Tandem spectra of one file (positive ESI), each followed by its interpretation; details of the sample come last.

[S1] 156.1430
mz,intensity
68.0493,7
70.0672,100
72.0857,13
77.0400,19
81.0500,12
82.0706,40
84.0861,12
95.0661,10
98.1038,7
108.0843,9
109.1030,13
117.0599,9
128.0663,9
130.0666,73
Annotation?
Not annotated. Eluted at 48 s.

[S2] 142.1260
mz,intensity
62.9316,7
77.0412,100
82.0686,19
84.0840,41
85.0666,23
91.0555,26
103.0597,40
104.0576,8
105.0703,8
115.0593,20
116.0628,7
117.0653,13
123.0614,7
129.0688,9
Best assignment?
No annotation. Eluted at 50 s.

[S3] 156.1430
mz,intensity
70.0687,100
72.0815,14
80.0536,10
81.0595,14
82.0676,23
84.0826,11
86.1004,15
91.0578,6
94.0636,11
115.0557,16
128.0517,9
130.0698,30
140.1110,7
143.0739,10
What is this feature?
Not annotated. Eluted at 50 s.

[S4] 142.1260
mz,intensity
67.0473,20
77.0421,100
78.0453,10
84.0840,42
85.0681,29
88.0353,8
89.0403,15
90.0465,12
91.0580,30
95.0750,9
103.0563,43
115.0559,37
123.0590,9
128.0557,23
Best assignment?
No confident match or formula. Eluted at 50 s.

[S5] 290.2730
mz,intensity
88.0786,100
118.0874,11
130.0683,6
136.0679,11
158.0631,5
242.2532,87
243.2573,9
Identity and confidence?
Best ion formula, uncertain: C16H36NO3+. Some main peaks are unassigned, so the spectrum may be mixed. Eluted at 51 s.

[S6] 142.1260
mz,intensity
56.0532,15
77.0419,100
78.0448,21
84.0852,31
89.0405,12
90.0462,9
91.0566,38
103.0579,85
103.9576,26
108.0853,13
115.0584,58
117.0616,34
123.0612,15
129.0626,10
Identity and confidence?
Not annotated. Eluted at 51 s.

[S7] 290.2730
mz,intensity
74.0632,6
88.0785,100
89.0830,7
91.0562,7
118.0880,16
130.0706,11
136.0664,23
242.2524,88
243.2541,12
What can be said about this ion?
Best ion formula, uncertain: C16H36NO3+. Some main peaks are unassigned, so the spectrum may be mixed. Eluted at 51 s.

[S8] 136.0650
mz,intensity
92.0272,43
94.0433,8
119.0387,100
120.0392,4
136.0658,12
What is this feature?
Precursor loses NH3 to 119.0387. Tentative formulas, best first: C4H11ClN3+, score 0.22. Eluted at 52 s.

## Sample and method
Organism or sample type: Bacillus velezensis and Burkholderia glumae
Mass spectrometer: Xevo G2 Q-Tof
Preparation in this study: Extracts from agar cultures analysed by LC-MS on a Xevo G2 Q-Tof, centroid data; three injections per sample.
Setting: co-culture zone, B. velezensis side
Treatment: co-culture with B. glumae
Dataset: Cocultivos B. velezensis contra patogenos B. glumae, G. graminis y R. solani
Keywords: coculture
